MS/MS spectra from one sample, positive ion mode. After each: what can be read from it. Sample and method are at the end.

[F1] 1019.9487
95.086 / 121 [C7H11+], 97.101 / 52 [C7H13+], 109.101 / 97 [C8H13+], 121.101 / 54 [C9H13+], 123.117 / 51 [C9H15+], 133.102 / 38 [C10H13+], 135.117 / 98 [C10H15+], 147.116 / 98 [C11H15+], 149.132 / 81 [C11H17+], 161.132 / 121 [C12H17+], 163.148 / 60 [C12H19+], 175.148 / 82 [C13H19+], 187.148 / 39 [C14H19+], 193.195 / 40 [C14H25+], 207.211 / 41 [C15H27+], 215.179 / 48 [C16H23+], 219.209 / 44, 247.242 / 45 [C18H31+], 259.242 / 67 [C19H31+], 287.273 / 51 [C21H35+], 301.287 / 46, 369.353 / 329 [C27H45+], 689.627 / 98, 697.665 / 54 [C51H85+], 703.644 / 39, 737.699 / 149 [C54H89+], 757.687 / 38 [C53H89O2+], 1019.950 / 999 [C72H123O2+ (precursor)]
What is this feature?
Tentative composition C72H123O2+. A better scan would help confirm this. (p = 0.73). RT 73.3 min.
Structure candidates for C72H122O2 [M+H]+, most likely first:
- CC(C)CCCC(C)C1CCC2C3CC=C4CC(CCCCCCCCC=CCCCCCCCC(=O)OC5CCC6(C)C(=CCC7C6CCC6(C)C(C(C)CCCC(C)C)CCC76)C5)CCC4(C)C3CCC12C: 0.27
- something else: 0.73

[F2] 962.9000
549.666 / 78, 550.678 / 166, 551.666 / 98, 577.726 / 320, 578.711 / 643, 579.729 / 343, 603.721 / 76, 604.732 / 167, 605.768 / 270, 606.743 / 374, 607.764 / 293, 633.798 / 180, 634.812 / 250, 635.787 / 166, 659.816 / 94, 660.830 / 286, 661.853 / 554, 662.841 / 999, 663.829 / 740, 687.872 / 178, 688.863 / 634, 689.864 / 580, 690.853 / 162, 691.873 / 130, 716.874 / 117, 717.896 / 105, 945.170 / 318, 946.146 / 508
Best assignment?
Tentative composition C61H118NO6+. The selected precursor is its M+2 isotope peak. RT 73.4 min.

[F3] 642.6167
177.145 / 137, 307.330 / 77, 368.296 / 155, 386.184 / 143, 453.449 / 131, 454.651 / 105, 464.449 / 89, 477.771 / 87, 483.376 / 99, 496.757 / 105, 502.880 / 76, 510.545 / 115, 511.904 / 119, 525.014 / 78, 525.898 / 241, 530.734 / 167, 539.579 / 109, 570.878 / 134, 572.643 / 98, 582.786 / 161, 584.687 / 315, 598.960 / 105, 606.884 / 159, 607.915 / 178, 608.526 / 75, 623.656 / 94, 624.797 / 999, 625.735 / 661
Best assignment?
Tentative composition C43H80NO2+. RT 73.4 min.

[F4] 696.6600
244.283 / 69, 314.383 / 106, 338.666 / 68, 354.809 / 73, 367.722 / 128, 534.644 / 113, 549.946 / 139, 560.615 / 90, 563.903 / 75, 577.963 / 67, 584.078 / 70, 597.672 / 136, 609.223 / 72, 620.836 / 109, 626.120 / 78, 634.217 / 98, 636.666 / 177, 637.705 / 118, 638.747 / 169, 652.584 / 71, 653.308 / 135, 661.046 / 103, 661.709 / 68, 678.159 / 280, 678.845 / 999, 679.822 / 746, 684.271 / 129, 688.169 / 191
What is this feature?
Likely inorganic or metal-containing ion. (p = 0.65). RT 73.4 min.

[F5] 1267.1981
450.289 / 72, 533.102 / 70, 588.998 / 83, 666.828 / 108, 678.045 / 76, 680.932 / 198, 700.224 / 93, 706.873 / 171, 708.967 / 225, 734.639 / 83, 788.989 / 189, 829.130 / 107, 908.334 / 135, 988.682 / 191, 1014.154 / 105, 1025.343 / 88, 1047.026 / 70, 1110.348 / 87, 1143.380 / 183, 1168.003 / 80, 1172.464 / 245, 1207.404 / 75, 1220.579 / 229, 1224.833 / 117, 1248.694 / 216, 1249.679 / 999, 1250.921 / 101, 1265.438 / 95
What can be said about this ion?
Tentative composition C86H156NO4+. This ion alone may not settle the call. Some main peaks are unassigned, so the spectrum may be mixed. RT 73.5 min.

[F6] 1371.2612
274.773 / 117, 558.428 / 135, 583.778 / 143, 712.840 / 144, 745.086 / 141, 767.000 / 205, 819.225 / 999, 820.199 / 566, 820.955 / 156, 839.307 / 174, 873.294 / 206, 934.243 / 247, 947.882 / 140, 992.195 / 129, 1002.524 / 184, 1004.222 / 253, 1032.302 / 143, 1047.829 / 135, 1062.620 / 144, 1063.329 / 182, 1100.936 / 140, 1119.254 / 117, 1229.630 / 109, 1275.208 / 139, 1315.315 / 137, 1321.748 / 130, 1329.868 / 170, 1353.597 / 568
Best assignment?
Ion formula C94H164NO4+; adduct and structure open. This ion alone may not settle the call. Some main peaks are unassigned, so the spectrum may be mixed. RT 73.5 min.

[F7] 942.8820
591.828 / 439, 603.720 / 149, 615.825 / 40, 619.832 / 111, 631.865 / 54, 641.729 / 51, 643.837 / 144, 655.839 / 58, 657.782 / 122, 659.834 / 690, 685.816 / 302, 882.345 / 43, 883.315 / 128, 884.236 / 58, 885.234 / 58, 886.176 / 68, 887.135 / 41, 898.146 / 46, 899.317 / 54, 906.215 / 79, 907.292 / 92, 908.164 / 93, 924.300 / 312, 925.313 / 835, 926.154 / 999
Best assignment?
Tentative composition C61H116NO5+. A better scan would help confirm this. RT 73.5 min.

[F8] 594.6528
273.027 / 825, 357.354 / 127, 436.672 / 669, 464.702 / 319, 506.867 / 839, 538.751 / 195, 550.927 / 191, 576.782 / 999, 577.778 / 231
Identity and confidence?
Ion formula C40H84NO+; adduct and structure open. A better scan would help confirm this. RT 73.5 min.

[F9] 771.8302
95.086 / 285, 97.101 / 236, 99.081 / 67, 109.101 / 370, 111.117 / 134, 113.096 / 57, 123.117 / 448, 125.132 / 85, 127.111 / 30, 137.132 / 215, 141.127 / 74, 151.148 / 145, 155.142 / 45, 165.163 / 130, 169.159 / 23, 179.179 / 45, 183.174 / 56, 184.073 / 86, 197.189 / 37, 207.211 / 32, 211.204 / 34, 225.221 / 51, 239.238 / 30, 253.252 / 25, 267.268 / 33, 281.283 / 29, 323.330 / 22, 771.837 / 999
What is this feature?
Small ions: 169.159 C11H21O+, 165.163 C12H21+, 151.148 C11H19+, 137.132 C10H17+, 125.132 C9H17+, 123.117 C9H15+, 113.096 C7H13O+, 111.117 C8H15+, 109.101 C8H13+, 99.081 C6H11O+, 97.101 C7H13+, 95.086 C7H11+. RT 73.6 min.

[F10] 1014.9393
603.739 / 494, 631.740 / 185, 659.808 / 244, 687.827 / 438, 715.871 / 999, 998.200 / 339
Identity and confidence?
Tentative composition C65H124NO6+. RT 73.7 min.

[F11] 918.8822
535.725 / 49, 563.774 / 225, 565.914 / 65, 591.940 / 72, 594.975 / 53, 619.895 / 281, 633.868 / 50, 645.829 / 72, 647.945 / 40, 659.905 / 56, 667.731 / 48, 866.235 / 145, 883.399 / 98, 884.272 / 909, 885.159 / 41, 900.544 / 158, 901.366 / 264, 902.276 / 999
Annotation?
Tentative composition C59H116NO5+. A better scan would help confirm this. RT 73.7 min.

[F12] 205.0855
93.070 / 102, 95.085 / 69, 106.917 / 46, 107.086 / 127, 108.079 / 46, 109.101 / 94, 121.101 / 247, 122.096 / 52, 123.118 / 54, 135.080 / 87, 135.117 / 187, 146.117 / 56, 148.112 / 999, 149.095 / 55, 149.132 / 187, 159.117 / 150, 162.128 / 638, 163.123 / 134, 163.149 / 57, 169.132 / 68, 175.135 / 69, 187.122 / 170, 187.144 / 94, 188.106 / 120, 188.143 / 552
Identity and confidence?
Tentative composition C12H13O3+. This spectrum alone may not be enough to confirm it. RT 73.8 min.

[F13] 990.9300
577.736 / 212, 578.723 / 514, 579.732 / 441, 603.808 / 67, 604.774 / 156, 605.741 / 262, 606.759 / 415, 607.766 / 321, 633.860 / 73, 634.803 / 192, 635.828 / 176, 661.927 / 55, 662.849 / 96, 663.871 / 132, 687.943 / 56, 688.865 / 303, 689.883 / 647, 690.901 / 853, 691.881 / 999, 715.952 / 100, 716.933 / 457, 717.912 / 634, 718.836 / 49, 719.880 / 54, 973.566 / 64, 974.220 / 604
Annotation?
Tentative composition C63H122NO6+. The selected precursor is its M+2 isotope peak. RT 73.8 min.

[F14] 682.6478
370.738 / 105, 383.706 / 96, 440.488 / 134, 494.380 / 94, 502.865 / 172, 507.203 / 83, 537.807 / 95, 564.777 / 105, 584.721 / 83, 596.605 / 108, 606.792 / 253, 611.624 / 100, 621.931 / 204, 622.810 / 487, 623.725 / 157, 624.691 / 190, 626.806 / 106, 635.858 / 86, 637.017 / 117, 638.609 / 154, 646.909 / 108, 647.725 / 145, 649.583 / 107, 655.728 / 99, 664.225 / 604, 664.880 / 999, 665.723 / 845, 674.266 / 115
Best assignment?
Likely inorganic or metal-containing ion. (p = 0.65). RT 73.8 min.

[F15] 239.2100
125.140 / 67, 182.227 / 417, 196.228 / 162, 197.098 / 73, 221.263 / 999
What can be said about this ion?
Ion formula C14H27N2O+; adduct and structure open. A better scan would help confirm this. Some main peaks are unassigned, so the spectrum may be mixed. RT 73.9 min.

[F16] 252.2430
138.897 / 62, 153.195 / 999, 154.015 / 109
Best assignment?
Ion formula C15H30N3+; adduct and structure open. A better scan would help confirm this. Some main peaks are unassigned, so the spectrum may be mixed. RT 73.9 min.

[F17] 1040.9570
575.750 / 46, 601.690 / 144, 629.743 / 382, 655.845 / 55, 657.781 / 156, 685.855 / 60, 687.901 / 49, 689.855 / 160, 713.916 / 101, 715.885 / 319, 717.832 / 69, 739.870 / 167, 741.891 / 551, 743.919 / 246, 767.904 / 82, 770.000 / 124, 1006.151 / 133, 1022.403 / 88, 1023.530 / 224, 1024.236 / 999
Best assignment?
Tentative composition C67H126NO6+. RT 74.0 min.

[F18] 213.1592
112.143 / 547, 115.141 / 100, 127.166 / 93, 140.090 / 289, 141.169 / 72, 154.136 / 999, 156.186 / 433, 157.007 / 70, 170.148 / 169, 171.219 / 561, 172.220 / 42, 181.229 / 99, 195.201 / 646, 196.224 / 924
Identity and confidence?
Tentative composition C11H21N2O2+. Some main peaks are unassigned, so the spectrum may be mixed. RT 74.1 min.

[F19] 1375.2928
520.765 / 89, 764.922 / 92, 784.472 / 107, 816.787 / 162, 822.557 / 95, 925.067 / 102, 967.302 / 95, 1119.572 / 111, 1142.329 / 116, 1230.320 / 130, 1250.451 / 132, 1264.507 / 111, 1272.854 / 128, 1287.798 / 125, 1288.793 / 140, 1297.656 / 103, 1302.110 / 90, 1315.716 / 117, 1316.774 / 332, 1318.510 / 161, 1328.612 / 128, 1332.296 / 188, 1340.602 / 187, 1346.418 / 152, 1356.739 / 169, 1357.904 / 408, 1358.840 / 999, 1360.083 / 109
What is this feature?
Tentative composition C94H168NO4+. This ion alone may not settle the call. RT 74.2 min.

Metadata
Species: Homo sapiens
Instrument: LTQ Orbitrap Velos
Sample: time: 0 h; method: lipidomics LC-MS/MS positive mode, HSS T3 column, LTQ Orbitrap Velos; material: primary human airway epithelial cells; treatment: icMERS-CoV infection
Study: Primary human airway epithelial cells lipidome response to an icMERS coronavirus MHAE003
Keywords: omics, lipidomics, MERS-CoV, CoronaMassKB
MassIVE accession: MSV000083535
